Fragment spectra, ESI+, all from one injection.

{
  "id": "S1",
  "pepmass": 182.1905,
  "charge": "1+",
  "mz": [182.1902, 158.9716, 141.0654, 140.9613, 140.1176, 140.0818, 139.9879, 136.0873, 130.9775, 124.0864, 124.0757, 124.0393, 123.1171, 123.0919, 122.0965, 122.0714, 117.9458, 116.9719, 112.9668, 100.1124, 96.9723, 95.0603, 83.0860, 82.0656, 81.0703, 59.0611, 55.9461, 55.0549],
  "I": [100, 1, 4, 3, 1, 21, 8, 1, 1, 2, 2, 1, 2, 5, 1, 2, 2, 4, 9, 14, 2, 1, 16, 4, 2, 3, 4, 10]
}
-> Ion formula C12H24N+; adduct and structure open. Eluted at 724 s.

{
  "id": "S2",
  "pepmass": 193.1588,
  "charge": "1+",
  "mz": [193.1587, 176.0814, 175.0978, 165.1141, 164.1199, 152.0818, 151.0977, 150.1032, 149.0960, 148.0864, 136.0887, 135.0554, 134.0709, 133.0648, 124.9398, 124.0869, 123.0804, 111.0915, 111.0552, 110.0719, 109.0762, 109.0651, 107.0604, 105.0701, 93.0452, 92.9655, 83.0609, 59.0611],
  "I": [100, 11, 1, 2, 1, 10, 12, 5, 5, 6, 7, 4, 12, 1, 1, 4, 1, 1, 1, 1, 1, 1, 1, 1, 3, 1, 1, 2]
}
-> Tentative composition C13H21O+. The call may need more than this one scan. Eluted at 724 s.

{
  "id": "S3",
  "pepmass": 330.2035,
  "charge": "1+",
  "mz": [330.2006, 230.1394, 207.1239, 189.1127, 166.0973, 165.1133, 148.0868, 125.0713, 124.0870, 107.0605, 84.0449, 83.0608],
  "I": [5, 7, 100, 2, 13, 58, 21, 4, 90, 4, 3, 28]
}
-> Tentative composition C16H24N7O+. Another ion of the same compound would help confirm this. Eluted at 725 s.
Fragment ions: 83.0608: C4H7N2+; 107.0605: C6H7N2+; 124.0870: C6H10N3+; 125.0713: C6H9N2O+; 148.0868: C8H10N3+; 165.1133: C8H13N4+; 166.0973: C8H12N3O+; 207.1239: C10H15N4O+; 230.1394: C12H16N5+; 330.2006: precursor

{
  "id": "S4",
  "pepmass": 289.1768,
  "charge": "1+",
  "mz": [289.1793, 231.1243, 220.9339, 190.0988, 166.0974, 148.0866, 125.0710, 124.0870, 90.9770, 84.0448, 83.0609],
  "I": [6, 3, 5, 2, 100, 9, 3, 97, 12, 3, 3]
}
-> Ion C14H21N6O+, likely [M+H]+ of C14H20N6O; structure open. A better scan would help confirm this. Eluted at 725 s.
Fragment ions: 124.0870: C6H10N3+; 148.0866: C8H10N3+; 166.0974: C8H12N3O+; 289.1793: precursor

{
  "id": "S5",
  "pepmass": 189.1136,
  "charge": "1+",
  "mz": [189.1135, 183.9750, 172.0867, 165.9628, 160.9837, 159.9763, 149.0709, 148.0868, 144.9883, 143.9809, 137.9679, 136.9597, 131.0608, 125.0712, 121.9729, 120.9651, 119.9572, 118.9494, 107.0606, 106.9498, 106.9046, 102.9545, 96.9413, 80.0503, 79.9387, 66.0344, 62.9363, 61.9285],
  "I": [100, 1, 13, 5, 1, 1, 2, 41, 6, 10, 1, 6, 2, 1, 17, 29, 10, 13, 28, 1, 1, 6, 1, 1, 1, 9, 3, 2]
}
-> Ion formula C10H13N4+; adduct and structure open. Eluted at 726 s.

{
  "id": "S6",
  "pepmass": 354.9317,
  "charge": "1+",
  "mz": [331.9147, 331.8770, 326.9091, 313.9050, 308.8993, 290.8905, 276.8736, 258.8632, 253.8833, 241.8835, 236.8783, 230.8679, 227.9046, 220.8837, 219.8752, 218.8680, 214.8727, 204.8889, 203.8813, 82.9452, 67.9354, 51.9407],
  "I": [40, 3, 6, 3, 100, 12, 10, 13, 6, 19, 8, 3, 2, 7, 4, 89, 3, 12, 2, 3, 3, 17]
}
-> Likely inorganic or metal-containing ion. Eluted at 726 s.

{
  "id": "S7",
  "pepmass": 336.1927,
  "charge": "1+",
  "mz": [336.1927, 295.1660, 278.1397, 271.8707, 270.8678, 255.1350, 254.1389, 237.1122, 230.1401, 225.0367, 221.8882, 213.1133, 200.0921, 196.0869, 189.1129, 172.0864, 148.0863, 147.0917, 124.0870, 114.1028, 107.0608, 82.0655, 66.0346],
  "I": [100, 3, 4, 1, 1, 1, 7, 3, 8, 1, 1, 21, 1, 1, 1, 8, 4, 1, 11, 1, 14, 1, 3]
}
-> Ion C18H22N7+, likely [M+H]+ of C18H21N7; structure open. Eluted at 727 s.
Fragment ions: 66.0346: C4H4N+; 82.0655: C5H8N+; 107.0608: C6H7N2+; 114.1028: C5H12N3+; 124.0870: C6H10N3+; 147.0917: C9H11N2+; 148.0863: C8H10N3+; 172.0864: C10H10N3+; 189.1129: C10H13N4+; 196.0869: C12H10N3+; 213.1133: C12H13N4+; 230.1401: C12H16N5+; 255.1350: C13H15N6+ (C5H7N lost); 278.1397: C16H16N5+ (C2H6N2 lost); 295.1660: C16H19N6+ (C2H3N lost); 336.1927: precursor

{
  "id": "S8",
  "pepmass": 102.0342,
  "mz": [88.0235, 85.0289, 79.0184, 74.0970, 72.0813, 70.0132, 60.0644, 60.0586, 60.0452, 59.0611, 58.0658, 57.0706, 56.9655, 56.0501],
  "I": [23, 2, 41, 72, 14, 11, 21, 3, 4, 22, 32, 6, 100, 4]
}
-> No annotation. Eluted at 727 s.

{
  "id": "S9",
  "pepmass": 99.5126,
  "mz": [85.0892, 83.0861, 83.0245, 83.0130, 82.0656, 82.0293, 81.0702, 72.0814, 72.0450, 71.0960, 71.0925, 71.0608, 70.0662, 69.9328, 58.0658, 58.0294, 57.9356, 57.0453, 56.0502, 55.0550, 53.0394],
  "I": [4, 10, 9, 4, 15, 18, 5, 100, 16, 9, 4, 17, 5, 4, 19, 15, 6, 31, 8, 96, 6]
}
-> Not annotated. Eluted at 727 s.

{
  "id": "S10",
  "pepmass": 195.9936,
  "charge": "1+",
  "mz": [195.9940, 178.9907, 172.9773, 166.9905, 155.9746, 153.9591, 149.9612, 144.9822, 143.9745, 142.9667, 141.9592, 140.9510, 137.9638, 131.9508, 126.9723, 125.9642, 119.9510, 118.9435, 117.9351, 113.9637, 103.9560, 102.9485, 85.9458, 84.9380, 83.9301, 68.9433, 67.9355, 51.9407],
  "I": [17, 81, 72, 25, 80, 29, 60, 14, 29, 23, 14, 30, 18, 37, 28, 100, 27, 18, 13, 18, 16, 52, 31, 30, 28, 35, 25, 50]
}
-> Likely inorganic or metal-containing ion. Eluted at 727 s.

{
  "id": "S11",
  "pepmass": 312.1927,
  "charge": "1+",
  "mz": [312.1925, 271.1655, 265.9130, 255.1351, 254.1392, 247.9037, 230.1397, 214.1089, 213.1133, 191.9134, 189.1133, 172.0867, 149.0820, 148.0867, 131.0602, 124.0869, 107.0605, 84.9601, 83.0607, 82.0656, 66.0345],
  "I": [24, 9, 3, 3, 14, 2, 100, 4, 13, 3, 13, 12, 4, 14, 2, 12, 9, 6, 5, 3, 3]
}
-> Low-mass fragments fit 148.0867 C8H10N3+, 124.0869 C6H10N3+, 107.0605 C6H7N2+. Eluted at 727 s.

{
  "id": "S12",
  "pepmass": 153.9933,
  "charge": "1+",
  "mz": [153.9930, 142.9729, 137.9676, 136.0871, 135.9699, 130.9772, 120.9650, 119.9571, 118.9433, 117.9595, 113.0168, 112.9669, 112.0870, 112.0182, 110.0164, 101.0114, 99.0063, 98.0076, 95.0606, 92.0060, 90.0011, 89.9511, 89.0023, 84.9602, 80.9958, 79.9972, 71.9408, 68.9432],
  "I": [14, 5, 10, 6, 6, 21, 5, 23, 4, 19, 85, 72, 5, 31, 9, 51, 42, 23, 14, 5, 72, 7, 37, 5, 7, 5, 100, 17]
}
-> Likely inorganic or metal-containing ion. A better scan would help confirm this. Eluted at 728 s.

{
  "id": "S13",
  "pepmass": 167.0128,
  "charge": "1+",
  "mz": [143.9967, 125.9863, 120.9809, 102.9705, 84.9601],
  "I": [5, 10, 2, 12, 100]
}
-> Likely inorganic or metal-containing ion. Eluted at 728 s.

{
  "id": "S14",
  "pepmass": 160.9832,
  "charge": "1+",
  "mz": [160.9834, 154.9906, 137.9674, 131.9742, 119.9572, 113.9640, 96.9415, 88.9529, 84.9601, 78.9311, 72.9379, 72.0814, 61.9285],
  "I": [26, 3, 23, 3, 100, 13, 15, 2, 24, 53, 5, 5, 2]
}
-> Likely inorganic or metal-containing ion. Eluted at 728 s.

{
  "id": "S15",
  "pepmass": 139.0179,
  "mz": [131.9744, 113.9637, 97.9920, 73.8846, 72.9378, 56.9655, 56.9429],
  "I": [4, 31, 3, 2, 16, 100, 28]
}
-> Likely inorganic or metal-containing ion. Eluted at 731 s.

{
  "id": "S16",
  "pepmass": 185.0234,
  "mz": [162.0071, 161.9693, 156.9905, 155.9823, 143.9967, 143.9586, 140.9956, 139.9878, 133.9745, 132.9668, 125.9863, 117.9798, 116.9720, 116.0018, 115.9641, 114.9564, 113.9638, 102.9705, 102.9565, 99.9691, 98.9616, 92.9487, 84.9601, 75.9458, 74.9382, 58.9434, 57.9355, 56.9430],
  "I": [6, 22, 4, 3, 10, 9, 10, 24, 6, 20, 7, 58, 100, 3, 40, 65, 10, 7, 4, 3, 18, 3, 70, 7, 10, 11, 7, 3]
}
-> Likely inorganic or metal-containing ion. Eluted at 731 s.

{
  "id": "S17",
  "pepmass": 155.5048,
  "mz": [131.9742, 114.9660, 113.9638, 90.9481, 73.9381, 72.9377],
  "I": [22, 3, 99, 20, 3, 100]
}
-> Likely inorganic or metal-containing ion. Eluted at 731 s.

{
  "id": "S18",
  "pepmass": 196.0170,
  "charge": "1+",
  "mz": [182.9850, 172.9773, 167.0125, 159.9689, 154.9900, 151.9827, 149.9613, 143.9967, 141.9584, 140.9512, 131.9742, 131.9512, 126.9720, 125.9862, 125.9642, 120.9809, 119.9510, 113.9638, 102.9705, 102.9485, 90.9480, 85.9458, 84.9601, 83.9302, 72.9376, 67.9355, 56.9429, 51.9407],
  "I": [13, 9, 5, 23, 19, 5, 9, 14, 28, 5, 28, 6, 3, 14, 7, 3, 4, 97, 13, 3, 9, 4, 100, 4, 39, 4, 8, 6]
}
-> Likely inorganic or metal-containing ion. Eluted at 732 s.

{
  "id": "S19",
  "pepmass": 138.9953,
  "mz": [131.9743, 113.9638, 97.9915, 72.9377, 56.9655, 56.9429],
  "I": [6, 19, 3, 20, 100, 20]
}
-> Likely inorganic or metal-containing ion. Eluted at 732 s.

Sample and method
Instrument: Q Exactive Plus
Study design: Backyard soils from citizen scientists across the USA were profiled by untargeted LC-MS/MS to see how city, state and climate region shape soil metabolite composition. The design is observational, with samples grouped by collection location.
Material: backyard soil
Method: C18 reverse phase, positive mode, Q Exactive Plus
Setting: city: Oklahoma City
Extract: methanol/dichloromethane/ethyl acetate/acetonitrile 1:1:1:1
State: OK
Study: Universtiy of Oklahoma USA soils 2019
Tags: soil, citizen science
Repository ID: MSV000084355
